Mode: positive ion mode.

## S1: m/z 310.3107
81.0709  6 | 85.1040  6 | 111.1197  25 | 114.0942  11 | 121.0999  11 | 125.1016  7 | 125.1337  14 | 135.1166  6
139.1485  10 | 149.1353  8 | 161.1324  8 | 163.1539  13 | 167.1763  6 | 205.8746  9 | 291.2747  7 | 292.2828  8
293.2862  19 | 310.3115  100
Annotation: Tentative composition C20H40NO+. Retention time: 463 s.

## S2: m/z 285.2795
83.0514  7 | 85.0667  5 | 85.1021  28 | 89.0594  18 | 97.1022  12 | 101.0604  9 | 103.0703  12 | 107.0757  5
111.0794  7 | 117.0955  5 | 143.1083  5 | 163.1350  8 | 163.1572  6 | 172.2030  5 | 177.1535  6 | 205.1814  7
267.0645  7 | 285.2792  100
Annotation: Tentatively the lipid FA 18:0 (C18H36O2, [M+H]+). Retention time: 482 s.

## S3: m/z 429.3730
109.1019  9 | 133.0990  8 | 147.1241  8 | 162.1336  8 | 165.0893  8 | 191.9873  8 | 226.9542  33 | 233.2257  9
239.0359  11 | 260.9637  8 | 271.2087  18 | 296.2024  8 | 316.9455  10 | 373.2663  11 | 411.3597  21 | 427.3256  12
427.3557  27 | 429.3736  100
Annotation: Ion formula C29H49O2+; adduct and structure open. Retention time: 505 s.

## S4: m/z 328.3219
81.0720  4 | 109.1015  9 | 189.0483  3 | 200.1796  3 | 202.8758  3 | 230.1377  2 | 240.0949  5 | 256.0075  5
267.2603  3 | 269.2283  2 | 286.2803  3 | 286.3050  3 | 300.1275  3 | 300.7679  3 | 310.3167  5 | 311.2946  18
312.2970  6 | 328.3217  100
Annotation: Ion formula C20H42NO2+; adduct and structure open. Retention time: 439 s.

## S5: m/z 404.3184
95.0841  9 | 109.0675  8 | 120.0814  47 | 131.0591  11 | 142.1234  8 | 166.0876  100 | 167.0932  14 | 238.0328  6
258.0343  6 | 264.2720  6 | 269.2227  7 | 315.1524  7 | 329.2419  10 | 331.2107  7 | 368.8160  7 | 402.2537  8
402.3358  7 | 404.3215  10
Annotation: [M+H]+ of C25H41NO3; probably Phe-C16:0, CCCCCCCCCCCCCCCC(=O)NC(Cc1ccccc1)C(=O)O or a near isomer. Estimated probability 0.74. Retention time: 444 s.
Chance of each structure for C25H41NO3 [M+H]+: 45% Phe-C16:0, CCCCCCCCCCCCCCCC(=O)NC(Cc1ccccc1)C(=O)O; 55% other
Annotated peaks: 120.0814 C8H10N+; 142.1234 C8H16NO+; 166.0876 C9H12NO2+; 404.3215 C25H42NO3+ (precursor)

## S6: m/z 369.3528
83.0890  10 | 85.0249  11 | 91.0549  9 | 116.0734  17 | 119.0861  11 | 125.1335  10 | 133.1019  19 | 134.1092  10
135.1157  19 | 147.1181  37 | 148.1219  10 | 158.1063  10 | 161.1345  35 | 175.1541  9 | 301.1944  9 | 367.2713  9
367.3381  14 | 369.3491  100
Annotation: Small ions: 147.1181 C11H15+, 133.1019 C10H13+, 125.1335 C9H17+, 119.0861 C9H11+, 91.0549 C7H7+. No confident formula. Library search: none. Retention time: 467 s.

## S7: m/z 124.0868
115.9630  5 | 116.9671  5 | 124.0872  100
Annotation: Ion formula C6H10N3+; adduct and structure open. This scan alone may not settle the call. Retention time: 474 s.

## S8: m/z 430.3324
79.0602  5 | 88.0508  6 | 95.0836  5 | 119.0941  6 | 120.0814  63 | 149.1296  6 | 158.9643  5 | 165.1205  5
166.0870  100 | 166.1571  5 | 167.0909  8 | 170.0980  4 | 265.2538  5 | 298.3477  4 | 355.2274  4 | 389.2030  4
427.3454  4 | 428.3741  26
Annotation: Ion formula C27H44NO3+; adduct and structure open. This scan alone may not settle the call. Estimated probability 0.95. Retention time: 453 s.
Annotated peaks: 120.0814 C8H10N+; 166.0870 C9H12NO2+; 170.0980 C12H12N+; 265.2538 C18H33O+ (loss of C9H11NO2)

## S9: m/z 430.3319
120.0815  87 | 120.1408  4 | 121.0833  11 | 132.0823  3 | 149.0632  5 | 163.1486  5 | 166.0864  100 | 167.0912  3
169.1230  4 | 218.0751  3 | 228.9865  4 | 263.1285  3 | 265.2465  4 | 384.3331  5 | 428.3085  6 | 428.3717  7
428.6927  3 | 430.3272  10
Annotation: Ion formula C27H44NO3+; adduct and structure open. This scan alone may not settle the call. Estimated probability 0.98. Retention time: 452 s.
Annotated peaks: 120.0815 C8H10N+; 163.1486 C12H19+; 166.0864 C9H12NO2+; 169.1230 C10H17O2+

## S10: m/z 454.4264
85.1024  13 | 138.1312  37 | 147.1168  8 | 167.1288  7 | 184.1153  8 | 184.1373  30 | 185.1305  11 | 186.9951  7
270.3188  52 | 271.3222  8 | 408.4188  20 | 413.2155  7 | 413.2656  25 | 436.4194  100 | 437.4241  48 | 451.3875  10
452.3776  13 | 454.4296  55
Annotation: Ion formula C28H56NO3+; adduct and structure open. This scan alone may not settle the call. Retention time: 493 s.

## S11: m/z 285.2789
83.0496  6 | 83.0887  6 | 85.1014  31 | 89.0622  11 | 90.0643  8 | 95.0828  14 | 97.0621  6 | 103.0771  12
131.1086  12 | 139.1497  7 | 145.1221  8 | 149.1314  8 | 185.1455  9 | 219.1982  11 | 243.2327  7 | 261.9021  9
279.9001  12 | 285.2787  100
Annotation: Ion formula C18H37O2+; adduct and structure open. Retention time: 481 s.

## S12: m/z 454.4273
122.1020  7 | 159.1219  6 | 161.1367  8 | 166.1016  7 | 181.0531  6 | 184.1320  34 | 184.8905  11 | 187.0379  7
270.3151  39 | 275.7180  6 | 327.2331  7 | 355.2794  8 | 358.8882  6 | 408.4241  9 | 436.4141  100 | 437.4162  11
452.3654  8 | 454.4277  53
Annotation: Tentative composition C28H56NO3+. Estimated probability 0.86. Retention time: 495 s.
Annotated peaks: 270.3151 C18H40N+ (loss of C10H16O3); 408.4241 C27H54NO+ (loss of CH2O2); 436.4141 C28H54NO2+ (loss of H2O); 454.4277 C28H56NO3+ (precursor)

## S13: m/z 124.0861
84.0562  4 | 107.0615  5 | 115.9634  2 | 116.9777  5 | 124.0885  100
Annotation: Ion C6H10N3+, likely [M+H]+ of C6H9N3; structure open. This scan alone may not settle the call. Estimated probability 0.73. Retention time: 492 s.
Chance of each structure for C6H9N3 [M+H]+: 25% benzene-1,3,5-triamine, Nc1cc(N)cc(N)c1; 9% benzene-1,2,4-triamine, Nc1ccc(N)c(N)c1; 66% other
Annotated peaks: 84.0562 C3H6N3+ (loss of C3H4); 107.0615 C6H7N2+ (loss of NH3); 124.0885 C6H10N3+ (precursor)

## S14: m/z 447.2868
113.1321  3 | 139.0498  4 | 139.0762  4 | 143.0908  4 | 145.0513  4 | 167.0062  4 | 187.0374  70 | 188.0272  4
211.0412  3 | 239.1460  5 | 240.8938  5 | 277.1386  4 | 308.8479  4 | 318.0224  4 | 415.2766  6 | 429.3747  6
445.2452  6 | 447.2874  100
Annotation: Ion C28H40NaO3+, likely [M+Na]+ of C28H40O3; structure open. This scan alone may not settle the call. Estimated probability 0.83. Retention time: 488 s.
Annotated peaks: 113.1321 C8H17+; 139.0762 C8H11O2+; 187.0374 C9H8NaO3+; 447.2874 C28H40NaO3+ (precursor)

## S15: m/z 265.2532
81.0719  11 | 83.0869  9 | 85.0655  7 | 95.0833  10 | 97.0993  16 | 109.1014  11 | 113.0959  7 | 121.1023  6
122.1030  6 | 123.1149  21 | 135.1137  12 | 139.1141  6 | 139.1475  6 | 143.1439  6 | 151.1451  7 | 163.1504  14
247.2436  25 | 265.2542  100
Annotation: Ion formula C18H33O+; adduct and structure open. Retention time: 455 s.

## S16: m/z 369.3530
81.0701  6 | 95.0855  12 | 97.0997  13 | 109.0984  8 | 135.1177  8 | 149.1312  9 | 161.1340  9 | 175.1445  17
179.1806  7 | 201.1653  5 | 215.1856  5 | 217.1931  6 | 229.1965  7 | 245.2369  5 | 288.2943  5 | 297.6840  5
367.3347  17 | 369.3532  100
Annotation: Tentative composition C27H45+. Retention time: 468 s.

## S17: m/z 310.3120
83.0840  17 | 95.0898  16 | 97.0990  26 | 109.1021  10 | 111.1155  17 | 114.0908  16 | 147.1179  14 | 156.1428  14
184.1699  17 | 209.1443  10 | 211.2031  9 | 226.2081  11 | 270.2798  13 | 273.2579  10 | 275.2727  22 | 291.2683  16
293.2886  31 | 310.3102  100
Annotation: Tentative composition C20H40NO+. Retention time: 461 s.

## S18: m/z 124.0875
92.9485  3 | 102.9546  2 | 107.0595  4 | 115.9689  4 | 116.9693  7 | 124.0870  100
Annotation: Tentative composition C6H10N3+. Retention time: 485 s.

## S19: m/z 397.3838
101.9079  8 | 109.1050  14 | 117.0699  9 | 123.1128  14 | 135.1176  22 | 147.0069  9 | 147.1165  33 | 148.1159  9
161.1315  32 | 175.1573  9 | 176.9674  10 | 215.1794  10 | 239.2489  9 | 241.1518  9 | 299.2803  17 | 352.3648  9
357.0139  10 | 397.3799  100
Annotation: Small ions: 135.1176 C10H15+, 117.0699 C9H9+. No confident formula. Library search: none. Retention time: 491 s.

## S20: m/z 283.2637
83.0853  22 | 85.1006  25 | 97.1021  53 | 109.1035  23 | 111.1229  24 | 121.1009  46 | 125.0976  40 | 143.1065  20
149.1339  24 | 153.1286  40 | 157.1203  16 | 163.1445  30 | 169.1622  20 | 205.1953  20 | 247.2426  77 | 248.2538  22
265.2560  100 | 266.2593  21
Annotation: Ion formula C18H35O2+; adduct and structure open. Retention time: 453 s.

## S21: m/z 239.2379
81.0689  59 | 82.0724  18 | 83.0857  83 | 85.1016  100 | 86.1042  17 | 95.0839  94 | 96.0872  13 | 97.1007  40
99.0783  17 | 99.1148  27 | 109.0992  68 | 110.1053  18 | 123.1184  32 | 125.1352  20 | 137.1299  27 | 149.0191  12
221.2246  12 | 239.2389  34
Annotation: Ion formula C16H31O+; adduct and structure open. This scan alone may not settle the call. Much of the strong signal is not assigned to this ion. Retention time: 447 s.

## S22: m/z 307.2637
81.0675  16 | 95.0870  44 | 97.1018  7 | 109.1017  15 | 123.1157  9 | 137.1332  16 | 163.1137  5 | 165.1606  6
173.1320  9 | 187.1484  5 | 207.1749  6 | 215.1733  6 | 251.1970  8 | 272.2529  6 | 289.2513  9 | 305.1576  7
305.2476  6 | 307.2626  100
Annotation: Ion formula C20H35O2+; adduct and structure open. This scan alone may not settle the call. Retention time: 441 s.

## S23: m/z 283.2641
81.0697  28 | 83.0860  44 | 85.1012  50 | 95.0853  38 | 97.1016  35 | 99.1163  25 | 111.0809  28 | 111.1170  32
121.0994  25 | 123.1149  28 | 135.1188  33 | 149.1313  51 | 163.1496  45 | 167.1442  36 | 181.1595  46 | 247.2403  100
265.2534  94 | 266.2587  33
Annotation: Ion formula C18H35O2+; adduct and structure open. Estimated probability 1.00. Retention time: 456 s.
Annotated peaks: 81.0697 C6H9+; 83.0860 C6H11+; 85.1012 C6H13+ (loss of C12H22O2); 95.0853 C7H11+ (loss of C11H24O2); 97.1016 C7H13+ (loss of C11H22O2); 99.1163 C7H15+ (loss of C11H20O2); 111.0809 C7H11O+ (loss of C11H24O); 111.1170 C8H15+ (loss of C10H20O2); 167.1442 C11H19O+ (loss of C7H16O); 181.1595 C12H21O+ (loss of C6H14O); 265.2534 C18H33O+ (loss of H2O)

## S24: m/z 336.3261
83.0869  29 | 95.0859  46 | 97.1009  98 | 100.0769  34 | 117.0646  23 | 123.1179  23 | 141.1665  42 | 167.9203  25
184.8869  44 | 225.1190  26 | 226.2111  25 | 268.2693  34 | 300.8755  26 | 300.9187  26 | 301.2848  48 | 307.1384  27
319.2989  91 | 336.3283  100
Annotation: Tentative composition C22H42NO+. Retention time: 471 s.

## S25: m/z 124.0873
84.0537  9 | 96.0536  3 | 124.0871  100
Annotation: Ion formula C6H10N3+; adduct and structure open. This scan alone may not settle the call. Retention time: 477 s.

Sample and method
Sample origin: Homo sapiens
Instrument: impact
Extract: ethanol-water (9:1)
Material: feces
Clinical group: healthy
Time: day 2
Method: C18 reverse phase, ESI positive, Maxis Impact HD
Dataset: Malawi Legume Study
Keywords: Stool, metabolomics
